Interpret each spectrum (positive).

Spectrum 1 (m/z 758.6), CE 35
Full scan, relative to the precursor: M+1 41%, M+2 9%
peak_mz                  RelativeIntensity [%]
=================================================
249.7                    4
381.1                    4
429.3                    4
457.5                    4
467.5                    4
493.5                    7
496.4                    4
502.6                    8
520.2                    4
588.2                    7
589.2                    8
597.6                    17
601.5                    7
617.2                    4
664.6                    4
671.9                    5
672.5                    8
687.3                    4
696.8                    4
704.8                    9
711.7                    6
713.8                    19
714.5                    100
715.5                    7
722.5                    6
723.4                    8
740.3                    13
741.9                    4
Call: Ion formula probably C42H81NO8P+. The call may need more than this one scan. Estimated probability 0.76. Elutes at 1909 s.

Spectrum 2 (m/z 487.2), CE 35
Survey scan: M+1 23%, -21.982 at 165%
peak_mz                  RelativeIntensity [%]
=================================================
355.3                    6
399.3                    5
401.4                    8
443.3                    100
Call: Ion formula probably C21H36NaO11+. The call may need more than this one scan. Elutes at 1937 s.

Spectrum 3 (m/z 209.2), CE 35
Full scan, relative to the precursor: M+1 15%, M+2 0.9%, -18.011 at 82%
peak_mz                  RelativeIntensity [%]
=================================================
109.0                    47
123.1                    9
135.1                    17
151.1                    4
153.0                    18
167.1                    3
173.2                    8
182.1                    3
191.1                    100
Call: Ion formula probably C13H21O2+. The call may need more than this one scan. Elutes at 1872 s.

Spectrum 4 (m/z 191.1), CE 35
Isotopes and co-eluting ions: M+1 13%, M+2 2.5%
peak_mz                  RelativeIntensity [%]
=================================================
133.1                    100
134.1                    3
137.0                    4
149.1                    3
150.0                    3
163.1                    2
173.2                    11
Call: Ion formula probably C13H19O+. The call may need more than this one scan. Elutes at 1836 s.

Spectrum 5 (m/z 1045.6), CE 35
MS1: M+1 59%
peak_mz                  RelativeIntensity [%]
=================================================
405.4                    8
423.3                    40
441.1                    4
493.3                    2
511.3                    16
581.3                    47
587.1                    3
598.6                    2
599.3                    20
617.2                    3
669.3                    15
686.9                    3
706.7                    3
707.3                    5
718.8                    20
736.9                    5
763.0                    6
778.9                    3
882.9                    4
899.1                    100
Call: Ion formula probably C52H85O21+. The call may need more than this one scan. Estimated probability 0.82. Elutes at 2006 s.

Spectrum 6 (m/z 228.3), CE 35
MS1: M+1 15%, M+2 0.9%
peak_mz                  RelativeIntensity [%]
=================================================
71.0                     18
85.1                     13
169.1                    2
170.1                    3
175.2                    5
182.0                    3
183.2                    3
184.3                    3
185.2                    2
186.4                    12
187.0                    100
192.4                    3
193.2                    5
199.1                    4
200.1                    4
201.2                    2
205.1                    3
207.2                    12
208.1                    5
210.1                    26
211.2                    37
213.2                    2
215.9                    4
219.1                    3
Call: Ion formula probably C15H34N+. The call may need more than this one scan. Elutes at 2041 s.

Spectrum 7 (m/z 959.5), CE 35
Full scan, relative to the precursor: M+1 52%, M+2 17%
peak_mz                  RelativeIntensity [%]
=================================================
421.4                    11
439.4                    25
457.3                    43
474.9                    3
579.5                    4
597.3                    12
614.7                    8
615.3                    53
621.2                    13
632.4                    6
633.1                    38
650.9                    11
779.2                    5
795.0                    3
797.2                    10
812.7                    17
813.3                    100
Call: Ion formula probably C48H79O19+. The call may need more than this one scan. Elutes at 1818 s.

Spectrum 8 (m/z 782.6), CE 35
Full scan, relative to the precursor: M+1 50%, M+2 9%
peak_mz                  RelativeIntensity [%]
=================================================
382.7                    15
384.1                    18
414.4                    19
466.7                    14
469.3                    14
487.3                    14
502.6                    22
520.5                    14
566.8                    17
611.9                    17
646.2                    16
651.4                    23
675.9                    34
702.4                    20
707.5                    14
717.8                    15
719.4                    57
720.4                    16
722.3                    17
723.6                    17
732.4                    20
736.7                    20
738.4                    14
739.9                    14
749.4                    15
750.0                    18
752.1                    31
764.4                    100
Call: Ion formula probably C44H81NO8P+. The call may need more than this one scan. Elutes at 1852 s.

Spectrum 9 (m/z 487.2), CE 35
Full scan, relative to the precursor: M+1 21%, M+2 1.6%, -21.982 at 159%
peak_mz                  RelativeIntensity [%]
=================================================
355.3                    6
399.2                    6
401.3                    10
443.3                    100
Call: Ion formula probably C21H36NaO11+. The call may need more than this one scan. Elutes at 1911 s.

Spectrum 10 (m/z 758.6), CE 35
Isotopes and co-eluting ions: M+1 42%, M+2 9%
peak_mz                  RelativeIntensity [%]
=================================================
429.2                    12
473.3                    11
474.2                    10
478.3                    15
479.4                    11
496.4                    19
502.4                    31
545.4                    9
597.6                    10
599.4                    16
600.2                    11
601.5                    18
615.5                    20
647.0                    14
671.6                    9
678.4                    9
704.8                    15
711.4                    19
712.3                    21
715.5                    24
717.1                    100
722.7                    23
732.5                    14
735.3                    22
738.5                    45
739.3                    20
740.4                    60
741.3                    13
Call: Ion formula probably C42H81NO8P+. The call may need more than this one scan. Elutes at 2037 s.

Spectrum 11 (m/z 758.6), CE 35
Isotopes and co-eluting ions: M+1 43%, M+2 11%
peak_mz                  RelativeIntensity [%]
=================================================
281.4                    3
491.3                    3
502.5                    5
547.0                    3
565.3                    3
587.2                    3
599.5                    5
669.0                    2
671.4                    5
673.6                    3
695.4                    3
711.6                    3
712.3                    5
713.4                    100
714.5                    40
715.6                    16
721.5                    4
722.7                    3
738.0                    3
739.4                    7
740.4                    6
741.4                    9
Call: Ion formula probably C42H81NO8P+. The call may need more than this one scan. Elutes at 1962 s.

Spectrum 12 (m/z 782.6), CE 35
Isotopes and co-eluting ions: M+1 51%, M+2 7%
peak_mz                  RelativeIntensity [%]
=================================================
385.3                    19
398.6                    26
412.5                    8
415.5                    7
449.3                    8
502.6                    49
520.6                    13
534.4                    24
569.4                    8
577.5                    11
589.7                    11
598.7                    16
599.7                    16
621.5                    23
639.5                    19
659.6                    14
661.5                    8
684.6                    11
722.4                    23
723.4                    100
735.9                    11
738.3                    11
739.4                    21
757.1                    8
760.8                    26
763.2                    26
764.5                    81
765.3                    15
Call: Ion formula probably C44H81NO8P+. The call may need more than this one scan. Elutes at 1962 s.

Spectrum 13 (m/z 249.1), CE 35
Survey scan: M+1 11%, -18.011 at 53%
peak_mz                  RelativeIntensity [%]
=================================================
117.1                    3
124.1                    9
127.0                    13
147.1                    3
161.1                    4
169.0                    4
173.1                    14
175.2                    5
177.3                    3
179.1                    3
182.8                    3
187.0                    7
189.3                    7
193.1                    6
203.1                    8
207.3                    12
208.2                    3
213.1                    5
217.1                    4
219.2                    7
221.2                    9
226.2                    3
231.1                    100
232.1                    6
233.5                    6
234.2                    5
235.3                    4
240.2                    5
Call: Ion formula probably C9H13O8+. The call may need more than this one scan. Elutes at 1743 s.

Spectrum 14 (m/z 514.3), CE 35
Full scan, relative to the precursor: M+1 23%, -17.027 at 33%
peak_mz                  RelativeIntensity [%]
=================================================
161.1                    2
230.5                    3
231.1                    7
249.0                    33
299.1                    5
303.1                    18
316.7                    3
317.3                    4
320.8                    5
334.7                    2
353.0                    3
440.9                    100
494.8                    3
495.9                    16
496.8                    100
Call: Ion formula probably C23H40N5O8+. The call may need more than this one scan. Elutes at 1910 s.

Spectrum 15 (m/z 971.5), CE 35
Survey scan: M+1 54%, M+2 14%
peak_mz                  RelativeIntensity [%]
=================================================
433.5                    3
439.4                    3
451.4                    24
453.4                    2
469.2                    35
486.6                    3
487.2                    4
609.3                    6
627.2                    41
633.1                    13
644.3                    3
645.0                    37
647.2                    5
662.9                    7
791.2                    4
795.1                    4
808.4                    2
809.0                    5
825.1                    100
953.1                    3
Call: Ion formula probably C48H75O20+. The call may need more than this one scan. Elutes at 1801 s.

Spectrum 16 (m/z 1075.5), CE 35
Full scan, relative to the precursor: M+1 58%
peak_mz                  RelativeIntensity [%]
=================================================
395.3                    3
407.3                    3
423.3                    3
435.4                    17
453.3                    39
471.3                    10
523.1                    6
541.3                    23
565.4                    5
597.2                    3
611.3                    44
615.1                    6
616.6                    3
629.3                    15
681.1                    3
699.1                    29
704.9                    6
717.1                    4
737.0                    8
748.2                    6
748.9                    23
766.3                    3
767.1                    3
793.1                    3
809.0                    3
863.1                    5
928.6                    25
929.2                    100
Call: Ion formula probably C52H83O23+. The call may need more than this one scan. Elutes at 1779 s.

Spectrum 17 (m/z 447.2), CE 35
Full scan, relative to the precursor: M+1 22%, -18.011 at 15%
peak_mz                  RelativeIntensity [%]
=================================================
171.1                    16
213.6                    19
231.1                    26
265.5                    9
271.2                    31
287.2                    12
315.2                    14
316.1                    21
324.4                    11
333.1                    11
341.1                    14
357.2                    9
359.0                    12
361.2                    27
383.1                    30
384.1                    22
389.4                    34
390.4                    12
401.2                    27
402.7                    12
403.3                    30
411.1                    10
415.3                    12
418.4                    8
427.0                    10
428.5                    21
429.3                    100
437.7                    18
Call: Ion formula probably C21H35O10+. The call may need more than this one scan. Elutes at 1936 s.

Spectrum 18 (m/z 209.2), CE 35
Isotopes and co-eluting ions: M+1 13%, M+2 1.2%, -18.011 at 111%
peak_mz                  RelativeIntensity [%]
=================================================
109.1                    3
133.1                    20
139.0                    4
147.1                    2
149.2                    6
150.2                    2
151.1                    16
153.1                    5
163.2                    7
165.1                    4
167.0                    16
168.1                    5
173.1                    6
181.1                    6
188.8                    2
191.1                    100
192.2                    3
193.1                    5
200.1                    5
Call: Ion formula probably C13H21O2+. The call may need more than this one scan. Elutes at 1837 s.

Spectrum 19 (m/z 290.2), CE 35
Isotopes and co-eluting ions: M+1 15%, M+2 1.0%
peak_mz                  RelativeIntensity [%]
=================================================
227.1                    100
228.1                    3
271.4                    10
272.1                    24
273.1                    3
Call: Ion formula probably C14H28NO5+. The call may need more than this one scan. Elutes at 1763 s.

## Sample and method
Listed for the study as a whole: Medicago truncatula, blank sample
Instrument: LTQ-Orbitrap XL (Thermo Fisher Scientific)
Sample metadata: tissue: shoot; cultivar: Jemalong A17; treatment: 15N-labeled; organism: Medicago truncatula
Title: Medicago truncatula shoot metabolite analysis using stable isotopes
